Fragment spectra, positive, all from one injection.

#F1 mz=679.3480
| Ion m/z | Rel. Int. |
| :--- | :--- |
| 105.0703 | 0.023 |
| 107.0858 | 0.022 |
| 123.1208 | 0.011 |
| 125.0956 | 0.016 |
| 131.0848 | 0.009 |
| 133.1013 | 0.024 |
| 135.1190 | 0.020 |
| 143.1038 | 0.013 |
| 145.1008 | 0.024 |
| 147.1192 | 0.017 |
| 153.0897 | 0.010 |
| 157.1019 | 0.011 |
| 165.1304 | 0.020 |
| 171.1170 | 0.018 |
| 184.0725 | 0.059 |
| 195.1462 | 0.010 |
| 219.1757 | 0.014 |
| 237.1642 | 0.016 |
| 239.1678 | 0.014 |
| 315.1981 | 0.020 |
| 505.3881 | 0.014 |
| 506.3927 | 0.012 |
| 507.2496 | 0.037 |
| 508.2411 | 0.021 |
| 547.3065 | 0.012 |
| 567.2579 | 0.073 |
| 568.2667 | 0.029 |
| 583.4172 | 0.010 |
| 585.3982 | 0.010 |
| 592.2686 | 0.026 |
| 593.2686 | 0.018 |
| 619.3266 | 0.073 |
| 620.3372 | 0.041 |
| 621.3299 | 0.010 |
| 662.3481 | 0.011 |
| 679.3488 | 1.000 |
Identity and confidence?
Neutral losses: C2H4O2 to 619.3266, C5H8O4 to 547.3065. Fragments with one fitting formula: 171.1170 C13H15+, 157.1019 C12H13+, 145.1008 C11H13+, 133.1013 C10H13+, 107.0858 C8H11+, 105.0703 C8H9+. It comes off at 7.4 min.

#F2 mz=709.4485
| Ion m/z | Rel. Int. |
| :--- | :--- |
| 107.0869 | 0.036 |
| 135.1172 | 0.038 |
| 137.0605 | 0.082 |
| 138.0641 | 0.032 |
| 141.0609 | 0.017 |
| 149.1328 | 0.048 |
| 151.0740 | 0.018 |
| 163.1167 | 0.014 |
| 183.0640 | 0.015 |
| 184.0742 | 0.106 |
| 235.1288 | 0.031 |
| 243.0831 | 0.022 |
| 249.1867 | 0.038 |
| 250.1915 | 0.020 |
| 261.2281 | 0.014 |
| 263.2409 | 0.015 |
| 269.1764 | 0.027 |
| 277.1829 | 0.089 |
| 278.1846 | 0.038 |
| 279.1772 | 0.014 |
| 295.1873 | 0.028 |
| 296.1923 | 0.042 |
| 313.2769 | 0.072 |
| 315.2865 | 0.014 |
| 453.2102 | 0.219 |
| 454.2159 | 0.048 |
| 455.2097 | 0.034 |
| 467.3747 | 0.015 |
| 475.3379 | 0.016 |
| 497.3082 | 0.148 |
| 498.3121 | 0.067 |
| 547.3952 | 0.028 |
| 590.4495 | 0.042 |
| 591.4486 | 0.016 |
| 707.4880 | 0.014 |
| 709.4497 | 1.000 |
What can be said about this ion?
Neutral losses: C6H10O5 to 547.3952. Fragments with one fitting formula: 149.1328 C11H17+, 137.0605 C8H9O2+, 135.1172 C10H15+. It comes off at 7.8 min.

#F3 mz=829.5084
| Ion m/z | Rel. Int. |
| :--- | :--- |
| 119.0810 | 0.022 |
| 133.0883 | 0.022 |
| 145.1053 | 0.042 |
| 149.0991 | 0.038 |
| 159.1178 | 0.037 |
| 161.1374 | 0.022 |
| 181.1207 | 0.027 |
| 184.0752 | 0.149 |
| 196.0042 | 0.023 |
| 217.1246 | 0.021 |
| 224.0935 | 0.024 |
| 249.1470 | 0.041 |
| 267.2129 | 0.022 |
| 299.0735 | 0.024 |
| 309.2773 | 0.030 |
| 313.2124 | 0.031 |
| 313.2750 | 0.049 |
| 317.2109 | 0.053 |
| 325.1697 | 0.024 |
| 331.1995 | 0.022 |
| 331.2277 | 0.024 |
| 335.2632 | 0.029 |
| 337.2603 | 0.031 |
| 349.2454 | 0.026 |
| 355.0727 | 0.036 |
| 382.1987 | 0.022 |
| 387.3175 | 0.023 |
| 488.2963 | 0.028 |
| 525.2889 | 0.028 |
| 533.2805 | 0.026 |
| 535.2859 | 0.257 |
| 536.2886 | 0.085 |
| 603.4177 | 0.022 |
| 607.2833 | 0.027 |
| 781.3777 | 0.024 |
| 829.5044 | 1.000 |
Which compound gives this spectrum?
Fragments with one fitting formula: 159.1178 C12H15+, 119.0810 C4H11N2O2+. It comes off at 6.9 min.

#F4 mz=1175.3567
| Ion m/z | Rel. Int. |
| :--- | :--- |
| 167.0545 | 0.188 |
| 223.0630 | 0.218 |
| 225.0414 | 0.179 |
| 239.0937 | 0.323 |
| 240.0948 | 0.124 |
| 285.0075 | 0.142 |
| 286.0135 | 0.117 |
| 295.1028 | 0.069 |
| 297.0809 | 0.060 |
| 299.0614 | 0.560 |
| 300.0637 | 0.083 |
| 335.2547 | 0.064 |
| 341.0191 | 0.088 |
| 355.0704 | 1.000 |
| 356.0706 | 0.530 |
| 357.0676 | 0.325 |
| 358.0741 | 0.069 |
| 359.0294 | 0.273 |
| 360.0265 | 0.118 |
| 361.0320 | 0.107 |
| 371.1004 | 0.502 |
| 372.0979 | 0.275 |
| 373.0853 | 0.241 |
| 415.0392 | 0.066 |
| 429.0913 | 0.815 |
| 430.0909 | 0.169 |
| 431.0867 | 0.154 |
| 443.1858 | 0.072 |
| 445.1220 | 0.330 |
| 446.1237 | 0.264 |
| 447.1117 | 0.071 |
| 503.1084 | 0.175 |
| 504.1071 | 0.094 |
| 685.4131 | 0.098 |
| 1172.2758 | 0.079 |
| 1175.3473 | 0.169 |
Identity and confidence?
Reads as siloxane background ion. It comes off at 8.5 min.

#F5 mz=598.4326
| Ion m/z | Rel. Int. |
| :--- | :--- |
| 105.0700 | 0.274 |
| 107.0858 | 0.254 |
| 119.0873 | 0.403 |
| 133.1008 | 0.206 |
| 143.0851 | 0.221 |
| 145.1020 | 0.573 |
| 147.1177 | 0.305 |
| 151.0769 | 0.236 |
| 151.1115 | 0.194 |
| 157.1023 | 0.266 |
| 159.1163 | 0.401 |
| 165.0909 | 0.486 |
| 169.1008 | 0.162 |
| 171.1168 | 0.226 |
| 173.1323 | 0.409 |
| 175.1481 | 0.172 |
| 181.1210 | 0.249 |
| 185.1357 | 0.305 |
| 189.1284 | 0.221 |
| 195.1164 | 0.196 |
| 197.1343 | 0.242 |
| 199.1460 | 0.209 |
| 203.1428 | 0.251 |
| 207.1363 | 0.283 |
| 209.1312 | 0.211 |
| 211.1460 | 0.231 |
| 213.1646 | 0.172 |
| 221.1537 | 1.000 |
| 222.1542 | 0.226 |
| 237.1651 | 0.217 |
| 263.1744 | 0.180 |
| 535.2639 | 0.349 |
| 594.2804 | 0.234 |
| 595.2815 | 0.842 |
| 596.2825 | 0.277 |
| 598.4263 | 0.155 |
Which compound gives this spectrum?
Fragments with one fitting formula: 173.1323 C13H17+, 171.1168 C13H15+, 169.1008 C13H13+, 159.1163 C12H15+, 147.1177 C11H15+, 145.1020 C11H13+, 143.0851 C11H11+, 133.1008 C10H13+, 107.0858 C8H11+, 105.0700 C8H9+. It comes off at 7.7 min.

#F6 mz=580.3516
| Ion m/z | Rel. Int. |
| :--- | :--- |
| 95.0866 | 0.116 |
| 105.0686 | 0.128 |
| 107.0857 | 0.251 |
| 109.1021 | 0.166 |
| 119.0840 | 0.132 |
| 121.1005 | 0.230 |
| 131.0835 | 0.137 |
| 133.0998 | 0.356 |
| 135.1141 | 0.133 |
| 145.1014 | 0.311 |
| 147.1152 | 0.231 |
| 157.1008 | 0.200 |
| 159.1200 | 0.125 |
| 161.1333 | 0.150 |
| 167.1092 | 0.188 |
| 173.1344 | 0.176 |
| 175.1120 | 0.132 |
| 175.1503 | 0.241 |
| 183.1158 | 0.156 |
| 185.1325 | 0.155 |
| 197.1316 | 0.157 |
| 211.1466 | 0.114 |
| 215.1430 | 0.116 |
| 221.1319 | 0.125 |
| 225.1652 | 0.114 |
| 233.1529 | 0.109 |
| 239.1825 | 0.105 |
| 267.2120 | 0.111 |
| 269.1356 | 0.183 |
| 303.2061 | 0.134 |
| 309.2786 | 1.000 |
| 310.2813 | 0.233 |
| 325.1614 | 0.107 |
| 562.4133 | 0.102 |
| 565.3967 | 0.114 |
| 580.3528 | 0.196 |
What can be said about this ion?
Fragments with one fitting formula: 161.1333 C12H17+, 157.1008 C12H13+, 145.1014 C11H13+, 121.1005 C9H13+, 109.1021 C8H13+, 107.0857 C8H11+. It comes off at 7.5 min.

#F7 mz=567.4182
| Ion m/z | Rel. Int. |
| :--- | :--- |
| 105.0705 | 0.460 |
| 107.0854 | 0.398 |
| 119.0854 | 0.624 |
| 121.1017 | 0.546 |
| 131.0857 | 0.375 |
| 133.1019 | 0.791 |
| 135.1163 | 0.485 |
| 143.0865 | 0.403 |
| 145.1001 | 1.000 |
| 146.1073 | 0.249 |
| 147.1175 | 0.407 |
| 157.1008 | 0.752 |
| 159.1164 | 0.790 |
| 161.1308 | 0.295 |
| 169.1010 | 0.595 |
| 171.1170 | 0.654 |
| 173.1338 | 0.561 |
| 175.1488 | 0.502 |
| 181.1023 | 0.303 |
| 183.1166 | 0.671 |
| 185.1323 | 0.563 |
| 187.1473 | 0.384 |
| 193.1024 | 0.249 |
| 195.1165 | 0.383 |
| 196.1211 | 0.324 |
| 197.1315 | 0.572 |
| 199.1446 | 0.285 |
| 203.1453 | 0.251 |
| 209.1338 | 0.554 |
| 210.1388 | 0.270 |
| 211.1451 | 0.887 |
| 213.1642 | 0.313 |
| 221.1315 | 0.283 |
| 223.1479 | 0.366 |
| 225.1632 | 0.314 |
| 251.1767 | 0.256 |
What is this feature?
The ion is C40H55O2+. Likely class: Prenol lipids. It comes off at 7.6 min.
Fragment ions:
  105.0705 = C8H9+
  107.0854 = C8H11+
  119.0854 = C9H11+
  121.1017 = C9H13+
  131.0857 = C10H11+
  133.1019 = C10H13+
  135.1163 = C10H15+
  143.0865 = C11H11+
  147.1175 = C11H15+
  157.1008 = C12H13+
  159.1164 = C12H15+
  169.1010 = C13H13+
  171.1170 = C13H15+
  175.1488 = C13H19+
  181.1023 = C14H13+
  183.1166 = C14H15+
  185.1323 = C14H17+
  193.1024 = C15H13+
  195.1165 = C15H15+
  209.1338 = C16H17+
  213.1642 = C16H21+
  223.1479 = C17H19+
  225.1632 = C17H21+

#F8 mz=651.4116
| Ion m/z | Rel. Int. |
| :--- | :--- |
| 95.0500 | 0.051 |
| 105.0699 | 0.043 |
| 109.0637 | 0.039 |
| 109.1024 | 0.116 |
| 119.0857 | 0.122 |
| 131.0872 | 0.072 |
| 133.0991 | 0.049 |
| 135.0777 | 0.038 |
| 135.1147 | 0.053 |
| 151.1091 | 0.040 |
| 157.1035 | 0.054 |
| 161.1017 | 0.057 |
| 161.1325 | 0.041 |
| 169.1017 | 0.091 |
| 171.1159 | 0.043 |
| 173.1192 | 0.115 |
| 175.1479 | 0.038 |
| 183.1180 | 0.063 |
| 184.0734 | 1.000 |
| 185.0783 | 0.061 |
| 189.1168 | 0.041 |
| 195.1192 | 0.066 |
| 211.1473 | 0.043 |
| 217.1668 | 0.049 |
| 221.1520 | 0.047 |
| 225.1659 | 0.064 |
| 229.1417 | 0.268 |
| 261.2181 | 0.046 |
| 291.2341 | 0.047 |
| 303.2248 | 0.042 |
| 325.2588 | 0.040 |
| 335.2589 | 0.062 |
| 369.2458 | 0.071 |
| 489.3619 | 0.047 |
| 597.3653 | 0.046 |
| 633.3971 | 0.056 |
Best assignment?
Fragments with one fitting formula: 169.1017 C13H13+, 119.0857 C9H11+, 95.0500 C6H7O+. It comes off at 6.9 min.

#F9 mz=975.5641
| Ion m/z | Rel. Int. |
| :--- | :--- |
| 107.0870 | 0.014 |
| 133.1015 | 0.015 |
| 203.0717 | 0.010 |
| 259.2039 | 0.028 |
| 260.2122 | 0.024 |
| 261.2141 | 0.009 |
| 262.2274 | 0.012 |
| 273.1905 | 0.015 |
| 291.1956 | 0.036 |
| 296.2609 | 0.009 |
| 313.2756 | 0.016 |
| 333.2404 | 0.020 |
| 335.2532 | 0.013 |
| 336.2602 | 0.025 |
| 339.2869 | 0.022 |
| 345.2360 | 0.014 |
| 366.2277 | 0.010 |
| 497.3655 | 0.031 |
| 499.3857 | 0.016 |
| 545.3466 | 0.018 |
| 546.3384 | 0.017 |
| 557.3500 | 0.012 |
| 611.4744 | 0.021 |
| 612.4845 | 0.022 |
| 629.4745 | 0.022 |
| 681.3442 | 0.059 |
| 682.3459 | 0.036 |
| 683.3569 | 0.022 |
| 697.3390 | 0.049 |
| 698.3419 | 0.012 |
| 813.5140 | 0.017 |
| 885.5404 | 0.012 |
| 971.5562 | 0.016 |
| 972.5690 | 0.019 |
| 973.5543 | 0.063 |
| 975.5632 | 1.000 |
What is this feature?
Neutral losses: C6H10O5 to 813.5140. Fragments with one fitting formula: 133.1015 C10H13+. It comes off at 7.3 min.

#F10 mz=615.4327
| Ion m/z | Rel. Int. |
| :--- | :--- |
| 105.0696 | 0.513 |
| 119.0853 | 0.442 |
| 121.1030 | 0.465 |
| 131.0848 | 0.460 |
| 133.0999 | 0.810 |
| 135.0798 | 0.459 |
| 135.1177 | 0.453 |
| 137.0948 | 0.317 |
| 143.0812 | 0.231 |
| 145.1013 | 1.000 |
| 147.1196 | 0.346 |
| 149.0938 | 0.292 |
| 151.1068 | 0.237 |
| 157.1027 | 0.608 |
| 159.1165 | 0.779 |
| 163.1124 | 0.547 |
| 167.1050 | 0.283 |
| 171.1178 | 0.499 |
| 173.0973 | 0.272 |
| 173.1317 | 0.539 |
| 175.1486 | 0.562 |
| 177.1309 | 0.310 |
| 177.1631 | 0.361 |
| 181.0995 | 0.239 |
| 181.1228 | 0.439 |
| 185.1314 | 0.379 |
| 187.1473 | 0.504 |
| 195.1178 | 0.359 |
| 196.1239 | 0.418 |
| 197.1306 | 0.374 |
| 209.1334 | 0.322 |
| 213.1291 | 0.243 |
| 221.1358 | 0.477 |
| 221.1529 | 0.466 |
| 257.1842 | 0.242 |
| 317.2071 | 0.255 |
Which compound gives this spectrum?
Fragments with one fitting formula: 171.1178 C13H15+, 163.1124 C11H15O+, 159.1165 C12H15+, 145.1013 C11H13+, 143.0812 C6H11N2O2+, 135.1177 C10H15+, 119.0853 C9H11+, 105.0696 C8H9+. It comes off at 7.0 min.

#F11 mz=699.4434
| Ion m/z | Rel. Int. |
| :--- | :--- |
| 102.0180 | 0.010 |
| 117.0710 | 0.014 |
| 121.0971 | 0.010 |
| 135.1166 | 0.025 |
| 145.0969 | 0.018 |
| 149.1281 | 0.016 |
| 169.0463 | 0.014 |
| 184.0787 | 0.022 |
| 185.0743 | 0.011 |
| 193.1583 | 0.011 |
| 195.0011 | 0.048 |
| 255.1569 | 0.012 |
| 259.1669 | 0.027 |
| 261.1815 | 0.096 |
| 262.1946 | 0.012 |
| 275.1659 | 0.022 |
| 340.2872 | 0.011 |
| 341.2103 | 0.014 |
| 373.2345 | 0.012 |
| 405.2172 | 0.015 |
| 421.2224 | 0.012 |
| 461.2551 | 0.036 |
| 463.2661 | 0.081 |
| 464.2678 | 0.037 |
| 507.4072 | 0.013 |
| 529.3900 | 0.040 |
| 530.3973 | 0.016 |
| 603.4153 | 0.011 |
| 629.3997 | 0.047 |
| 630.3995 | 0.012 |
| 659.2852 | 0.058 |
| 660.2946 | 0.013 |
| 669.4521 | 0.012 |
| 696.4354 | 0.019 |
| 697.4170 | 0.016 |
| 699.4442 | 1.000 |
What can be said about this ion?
Fragments with one fitting formula: 149.1281 C6H17N2O2+, 145.0969 C6H13N2O2+, 135.1166 C10H15+, 121.0971 C4H13N2O2+, 102.0180 C3H4NO3+. It comes off at 7.5 min.

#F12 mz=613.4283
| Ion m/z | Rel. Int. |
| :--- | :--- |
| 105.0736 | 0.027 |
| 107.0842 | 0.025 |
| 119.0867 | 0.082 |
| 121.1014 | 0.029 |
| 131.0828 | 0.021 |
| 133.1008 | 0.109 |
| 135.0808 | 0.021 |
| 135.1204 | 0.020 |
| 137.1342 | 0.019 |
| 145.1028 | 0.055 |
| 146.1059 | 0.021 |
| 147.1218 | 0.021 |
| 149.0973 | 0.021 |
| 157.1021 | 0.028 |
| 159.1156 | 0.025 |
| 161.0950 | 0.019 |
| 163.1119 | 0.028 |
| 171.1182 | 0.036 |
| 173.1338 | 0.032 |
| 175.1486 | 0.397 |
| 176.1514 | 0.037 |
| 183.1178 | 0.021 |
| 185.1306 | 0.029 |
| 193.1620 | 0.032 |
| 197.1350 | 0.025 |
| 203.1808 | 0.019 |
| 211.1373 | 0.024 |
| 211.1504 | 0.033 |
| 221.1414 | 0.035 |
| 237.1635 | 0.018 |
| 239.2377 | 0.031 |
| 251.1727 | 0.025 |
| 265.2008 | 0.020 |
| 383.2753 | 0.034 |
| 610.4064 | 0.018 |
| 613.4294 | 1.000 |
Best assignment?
Fragments with one fitting formula: 163.1119 C11H15O+, 157.1021 C12H13+, 135.0808 C9H11O+, 133.1008 C10H13+, 121.1014 C9H13+. It comes off at 7.8 min.

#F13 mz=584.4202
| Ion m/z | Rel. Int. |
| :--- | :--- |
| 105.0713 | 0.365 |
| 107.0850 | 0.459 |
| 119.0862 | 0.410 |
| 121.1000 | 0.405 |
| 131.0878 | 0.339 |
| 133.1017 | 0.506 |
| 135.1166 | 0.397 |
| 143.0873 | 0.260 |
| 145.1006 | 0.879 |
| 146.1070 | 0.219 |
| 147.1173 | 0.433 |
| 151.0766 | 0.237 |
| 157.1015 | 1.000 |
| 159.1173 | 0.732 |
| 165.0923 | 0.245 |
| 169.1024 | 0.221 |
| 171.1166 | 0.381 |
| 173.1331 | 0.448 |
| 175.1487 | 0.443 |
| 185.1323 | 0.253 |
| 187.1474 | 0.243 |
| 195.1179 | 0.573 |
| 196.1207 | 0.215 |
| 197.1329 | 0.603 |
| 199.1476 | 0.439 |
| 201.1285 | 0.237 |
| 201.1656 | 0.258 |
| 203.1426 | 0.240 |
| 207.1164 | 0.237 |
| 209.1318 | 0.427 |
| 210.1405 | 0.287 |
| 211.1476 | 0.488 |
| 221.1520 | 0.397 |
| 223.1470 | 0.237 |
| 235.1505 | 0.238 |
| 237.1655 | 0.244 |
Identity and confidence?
Fragments with one fitting formula: 173.1331 C13H17+, 171.1166 C13H15+, 159.1173 C12H15+, 157.1015 C12H13+, 147.1173 C11H15+, 145.1006 C11H13+, 135.1166 C10H15+, 133.1017 C10H13+, 119.0862 C9H11+, 107.0850 C8H11+. Candidate ion formulas, none certain: C38H54N3O2+ 0.09. It comes off at 8.1 min.

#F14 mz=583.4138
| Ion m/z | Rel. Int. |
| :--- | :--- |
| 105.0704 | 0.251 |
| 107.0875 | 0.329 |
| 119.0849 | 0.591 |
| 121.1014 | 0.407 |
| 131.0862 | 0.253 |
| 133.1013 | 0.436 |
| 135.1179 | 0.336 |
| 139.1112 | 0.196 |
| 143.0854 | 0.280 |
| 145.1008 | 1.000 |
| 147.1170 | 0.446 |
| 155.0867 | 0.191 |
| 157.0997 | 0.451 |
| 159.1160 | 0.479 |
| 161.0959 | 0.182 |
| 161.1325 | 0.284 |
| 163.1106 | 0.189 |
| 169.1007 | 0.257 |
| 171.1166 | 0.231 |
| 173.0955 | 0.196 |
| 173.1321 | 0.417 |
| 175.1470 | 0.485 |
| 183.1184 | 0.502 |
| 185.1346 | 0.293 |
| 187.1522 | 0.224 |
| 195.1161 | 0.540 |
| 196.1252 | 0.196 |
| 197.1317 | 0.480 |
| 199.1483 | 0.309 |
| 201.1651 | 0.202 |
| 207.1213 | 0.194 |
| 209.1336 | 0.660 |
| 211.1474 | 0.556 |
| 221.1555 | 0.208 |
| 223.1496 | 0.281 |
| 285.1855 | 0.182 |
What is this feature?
Ion formula probably C40H55O3+. It comes off at 7.8 min.
Fragment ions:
  105.0704 = C8H9+
  119.0849 = C9H11+
  121.1014 = C9H13+
  131.0862 = C10H11+
  133.1013 = C10H13+
  135.1179 = C10H15+
  139.1112 = C9H15O+
  143.0854 = C11H11+
  145.1008 = C11H13+
  147.1170 = C11H15+
  161.0959 = C11H13O+
  161.1325 = C12H17+
  169.1007 = C13H13+
  171.1166 = C13H15+
  173.0955 = C12H13O+
  173.1321 = C13H17+
  195.1161 = C15H15+
  196.1252 = C15H16+•
  197.1317 = C15H17+
  199.1483 = C15H19+
  201.1651 = C15H21+
  209.1336 = C16H17+
  211.1474 = C16H19+
  223.1496 = C17H19+
  285.1855 = C19H25O2+

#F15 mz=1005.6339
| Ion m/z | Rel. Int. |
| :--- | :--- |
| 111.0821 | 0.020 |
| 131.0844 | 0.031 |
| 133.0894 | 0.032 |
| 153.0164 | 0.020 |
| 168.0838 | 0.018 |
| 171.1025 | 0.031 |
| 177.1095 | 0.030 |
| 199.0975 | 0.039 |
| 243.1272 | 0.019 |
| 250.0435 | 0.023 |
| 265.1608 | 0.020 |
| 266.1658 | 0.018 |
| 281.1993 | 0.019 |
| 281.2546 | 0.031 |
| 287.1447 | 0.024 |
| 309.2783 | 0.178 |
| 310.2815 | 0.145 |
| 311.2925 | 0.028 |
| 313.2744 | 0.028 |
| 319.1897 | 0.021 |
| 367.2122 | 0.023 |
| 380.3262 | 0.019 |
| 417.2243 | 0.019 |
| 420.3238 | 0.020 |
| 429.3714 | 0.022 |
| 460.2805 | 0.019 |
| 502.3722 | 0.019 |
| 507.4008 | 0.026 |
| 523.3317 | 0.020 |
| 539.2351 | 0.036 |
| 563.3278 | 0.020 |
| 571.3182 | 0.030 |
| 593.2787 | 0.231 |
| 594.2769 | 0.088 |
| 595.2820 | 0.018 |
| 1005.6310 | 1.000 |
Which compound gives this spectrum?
Fragments with one fitting formula: 171.1025 C9H15O3+. It comes off at 7.6 min.

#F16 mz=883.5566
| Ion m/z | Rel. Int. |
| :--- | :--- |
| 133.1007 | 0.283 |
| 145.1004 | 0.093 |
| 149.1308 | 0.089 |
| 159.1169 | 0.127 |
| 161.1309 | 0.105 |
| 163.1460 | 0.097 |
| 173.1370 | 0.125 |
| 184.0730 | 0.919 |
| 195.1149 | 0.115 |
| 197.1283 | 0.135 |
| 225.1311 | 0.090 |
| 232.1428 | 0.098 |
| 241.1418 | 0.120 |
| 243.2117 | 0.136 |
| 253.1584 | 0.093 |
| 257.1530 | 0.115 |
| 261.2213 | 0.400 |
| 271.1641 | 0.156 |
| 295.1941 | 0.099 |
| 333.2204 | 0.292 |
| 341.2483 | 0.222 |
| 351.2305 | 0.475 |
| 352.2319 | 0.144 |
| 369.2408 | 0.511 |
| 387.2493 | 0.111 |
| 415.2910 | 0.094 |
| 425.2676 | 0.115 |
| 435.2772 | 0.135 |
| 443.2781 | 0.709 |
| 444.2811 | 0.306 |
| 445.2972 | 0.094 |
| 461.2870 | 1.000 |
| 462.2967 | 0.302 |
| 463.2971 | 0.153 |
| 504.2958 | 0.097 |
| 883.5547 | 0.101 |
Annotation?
Fragments with one fitting formula: 159.1169 C12H15+, 133.1007 C10H13+. It comes off at 7.7 min.

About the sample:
Sample origin: Acer (maple)
MS platform: maXis
Method: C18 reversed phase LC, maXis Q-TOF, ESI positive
Extract: dichloromethane-methanol (2:1)
Material: maple leaves
Title: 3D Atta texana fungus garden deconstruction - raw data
Keywords: Atta texana, Fungus-growing Atta texana
Accession: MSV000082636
